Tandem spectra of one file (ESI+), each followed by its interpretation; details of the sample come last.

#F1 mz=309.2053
(230.9820, 100); (291.1950, 97) C18H27O3+ (H2O lost); (212.9714, 80); (193.1220, 67) C12H17O2+ (C6H12O2 lost); (226.9506, 67); (253.9977, 48); (165.0906, 47) C10H13O2+ (C8H16O2 lost); (67.0542, 25) C5H7+; (107.0854, 22) C8H11+; (171.1010, 21) C9H15O3+ (C9H14O lost)
Best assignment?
Best ion formula, uncertain: C18H29O4+. RT 6.4 min.

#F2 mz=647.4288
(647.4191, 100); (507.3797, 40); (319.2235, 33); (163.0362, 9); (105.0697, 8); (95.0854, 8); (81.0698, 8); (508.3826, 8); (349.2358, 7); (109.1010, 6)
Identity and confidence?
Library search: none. No confident formula. By mass alone: 109.1010 C8H13+, 105.0697 C8H9+, 95.0854 C7H11+, 81.0698 C6H9+. RT 8.9 min.

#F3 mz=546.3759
(220.0940, 100) C10H15NNaO3+; (349.2704, 60) C20H38NaO3+ (C10H15NO3 lost); (546.3741, 35) precursor; (349.1447, 30); (377.3192, 17) C28H41+ (C2H12NNaO6 lost); (367.1558, 12); (390.1720, 11); (350.1486, 7); (350.2724, 7); (151.1113, 6) C10H15O+
Identity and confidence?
Best ion formula, uncertain: C30H53NNaO6+. Another ion of the same compound would help confirm this. RT 6.7 min.

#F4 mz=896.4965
(566.2768, 100) C23H45NNaO13+; (272.0800, 76); (394.1162, 49); (376.1055, 41); (417.1321, 28) C25H21O6+; (290.0905, 22); (295.0957, 17) C18H15O4+; (567.2811, 14); (254.0690, 8); (236.0571, 5)
What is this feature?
Best ion formula, uncertain: C44H75NNaO16+. Another ion of the same compound would help confirm this. RT 7.1 min.

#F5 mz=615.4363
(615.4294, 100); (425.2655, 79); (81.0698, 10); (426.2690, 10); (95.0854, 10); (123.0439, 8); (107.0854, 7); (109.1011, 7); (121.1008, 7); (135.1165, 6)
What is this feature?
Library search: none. No confident formula. By mass alone: 135.1165 C10H15+, 123.0439 C7H7O2+, 121.1008 C9H13+, 109.1011 C8H13+, 107.0854 C8H11+, 95.0854 C7H11+, 81.0698 C6H9+. RT 10.8 min.

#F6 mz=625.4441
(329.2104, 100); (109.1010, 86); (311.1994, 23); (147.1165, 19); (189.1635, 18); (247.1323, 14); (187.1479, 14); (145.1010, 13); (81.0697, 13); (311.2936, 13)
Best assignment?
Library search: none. Candidate ion formulas, none certain: C39H61O6+, score 0.72. The first would be C39H60O6 as [M+H]+. If C39H61O6+: fragments: 329.2104 C21H29O3+, 311.2936 C20H39O2+, 311.1994 C21H27O2+, 247.1323 C15H19O3+, 189.1635 C14H21+, 187.1479 C14H19+, 147.1165 C11H15+, 145.1010 C11H13+, 109.1010 C8H13+, 81.0697 C6H9+. RT 8.9 min.

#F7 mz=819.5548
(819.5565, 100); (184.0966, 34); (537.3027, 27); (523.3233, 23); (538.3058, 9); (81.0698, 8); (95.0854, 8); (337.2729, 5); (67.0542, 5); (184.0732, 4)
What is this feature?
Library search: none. No confident formula. By mass alone: 95.0854 C7H11+, 81.0698 C6H9+, 67.0542 C5H7+. RT 9.5 min.

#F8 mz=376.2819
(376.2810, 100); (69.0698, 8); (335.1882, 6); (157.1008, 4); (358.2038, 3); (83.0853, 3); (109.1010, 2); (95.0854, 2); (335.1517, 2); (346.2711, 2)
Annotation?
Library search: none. No confident formula. Losses from the precursor: CH2O to 346.2711. By mass alone: 157.1008 C12H13+, 109.1010 C8H13+, 95.0854 C7H11+, 83.0853 C6H11+, 69.0698 C5H9+. RT 6.7 min.

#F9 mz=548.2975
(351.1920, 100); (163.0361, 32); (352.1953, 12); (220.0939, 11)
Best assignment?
Best ion formula, uncertain: C33H42NO6+. This scan alone may not settle the call. RT 6.2 min.

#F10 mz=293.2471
(257.0803, 100); (81.0697, 86) C6H9+; (95.0853, 74) C7H11+ (C12H22O2 lost); (67.0542, 53) C5H7+; (109.1010, 52) C8H13+ (C11H20O2 lost); (123.1165, 34) C9H15+ (C10H18O2 lost); (293.2471, 34) precursor; (275.0909, 28); (229.0855, 21); (275.2002, 19)
What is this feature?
Ion formula C19H33O2+; adduct and structure open. RT 9.9 min.

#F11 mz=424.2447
(193.0467, 100) C8H10NaO4+; (383.2181, 100) C22H32NaO4+ (C2H3N lost); (384.2215, 15); (194.0500, 5); (424.2450, 4) precursor; (234.0732, 4) C10H13NNaO4+ (C14H22 lost)
Which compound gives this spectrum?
Best ion formula, uncertain: C24H35NNaO4+. Another ion of the same compound would help confirm this. RT 6.1 min.

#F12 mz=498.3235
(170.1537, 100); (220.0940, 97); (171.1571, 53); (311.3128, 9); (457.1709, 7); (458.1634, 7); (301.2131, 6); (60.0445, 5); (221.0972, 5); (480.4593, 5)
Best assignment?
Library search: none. No confident formula. By mass alone: 170.1537 C10H20NO+, 60.0445 C2H6NO+. RT 7.4 min.

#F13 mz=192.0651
(192.0645, 100) precursor; (174.0546, 77) C10H8NO2+ (H2O lost); (173.1321, 5); (175.0582, 4); (150.0545, 2); (147.1165, 2); (95.0853, 2); (107.0853, 2); (131.0852, 2); (109.1010, 2)
Which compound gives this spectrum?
C10H10NO3+; most likely C10H9NO3 as [M+H]+. No structure assigned. This scan alone may not settle the call. RT 6.3 min.

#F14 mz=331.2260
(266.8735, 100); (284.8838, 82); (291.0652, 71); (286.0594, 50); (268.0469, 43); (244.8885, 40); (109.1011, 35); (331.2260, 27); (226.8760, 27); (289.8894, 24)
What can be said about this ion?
C21H31O3+; most likely C21H30O3 as [M+H]+. No structure assigned. Much of the strong signal is not assigned to this ion. RT 12.4 min.

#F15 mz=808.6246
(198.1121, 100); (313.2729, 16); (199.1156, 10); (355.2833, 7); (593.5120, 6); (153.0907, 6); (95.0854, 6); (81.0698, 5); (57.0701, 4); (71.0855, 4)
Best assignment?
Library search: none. No confident formula. By mass alone: 95.0854 C7H11+, 81.0698 C6H9+. RT 9.8 min.

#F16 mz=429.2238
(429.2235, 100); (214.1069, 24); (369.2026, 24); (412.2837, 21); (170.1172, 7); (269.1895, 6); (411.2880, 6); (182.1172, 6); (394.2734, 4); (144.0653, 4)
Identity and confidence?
C23H34NaO6+; most likely C23H34O6 as [M+Na]+. No structure assigned. RT 6.1 min.

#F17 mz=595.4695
(313.2158, 100) C21H29O2+; (189.1634, 95) C14H21+; (109.1009, 79) C8H13+; (331.2259, 74) C21H31O3+; (123.0437, 73) C7H7O2+; (295.2048, 60) C21H27O+; (95.0853, 42) C7H11+; (121.1010, 29) C9H13+; (194.1169, 29); (201.1636, 27) C15H21+
Which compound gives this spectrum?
Best ion formula, uncertain: C39H63O4+. RT 11.3 min.

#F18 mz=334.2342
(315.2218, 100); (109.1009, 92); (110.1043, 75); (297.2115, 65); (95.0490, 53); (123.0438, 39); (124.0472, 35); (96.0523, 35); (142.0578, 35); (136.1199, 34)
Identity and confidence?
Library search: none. No confident formula. By mass alone: 123.0438 C7H7O2+, 109.1009 C8H13+, 95.0490 C6H7O+. RT 7.0 min.

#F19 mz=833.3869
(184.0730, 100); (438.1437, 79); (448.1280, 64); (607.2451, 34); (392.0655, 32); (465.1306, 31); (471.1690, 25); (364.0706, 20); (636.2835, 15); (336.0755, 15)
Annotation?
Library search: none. No confident formula. RT 8.4 min.

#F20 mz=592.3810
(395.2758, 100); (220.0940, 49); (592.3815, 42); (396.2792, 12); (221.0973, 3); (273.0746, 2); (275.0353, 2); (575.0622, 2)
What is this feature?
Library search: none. Candidate ion formulas, none certain: C31H55NNaO8+, score 0.27. RT 6.0 min.

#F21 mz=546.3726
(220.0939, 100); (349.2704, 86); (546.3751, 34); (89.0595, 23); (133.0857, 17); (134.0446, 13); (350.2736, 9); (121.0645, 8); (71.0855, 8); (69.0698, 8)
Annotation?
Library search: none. No confident formula. By mass alone: 133.0857 C6H13O3+, 121.0645 C8H9O+, 89.0595 C4H9O2+, 71.0855 C5H11+, 69.0698 C5H9+. RT 7.2 min.

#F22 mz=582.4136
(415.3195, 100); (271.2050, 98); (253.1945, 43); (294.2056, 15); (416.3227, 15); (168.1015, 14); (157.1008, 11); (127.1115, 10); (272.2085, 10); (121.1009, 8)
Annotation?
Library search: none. No confident formula. By mass alone: 157.1008 C12H13+, 127.1115 C8H15O+, 121.1009 C9H13+. RT 8.1 min.

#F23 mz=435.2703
(375.2495, 100) C21H36NaO4+ (C2H4O2 lost); (376.2530, 15); (274.2242, 11); (256.2137, 6); (416.3224, 6); (273.2210, 5) C19H29O+ (C4H11NaO5 lost); (81.0698, 4); (123.1165, 3); (255.2103, 3); (95.0854, 3)
Annotation?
Best ion formula, uncertain: C23H40NaO6+. RT 7.0 min.

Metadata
Source: Alternaria
Mass spectrometer: Q Exactive
Preparation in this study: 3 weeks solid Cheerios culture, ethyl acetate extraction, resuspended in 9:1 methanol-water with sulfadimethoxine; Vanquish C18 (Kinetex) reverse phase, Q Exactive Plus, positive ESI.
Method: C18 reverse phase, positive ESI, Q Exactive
Extract: ethyl acetate
Time: 3 weeks
Material: fungal culture extract
Dataset: Chemical and Genetic Fungal Diversity
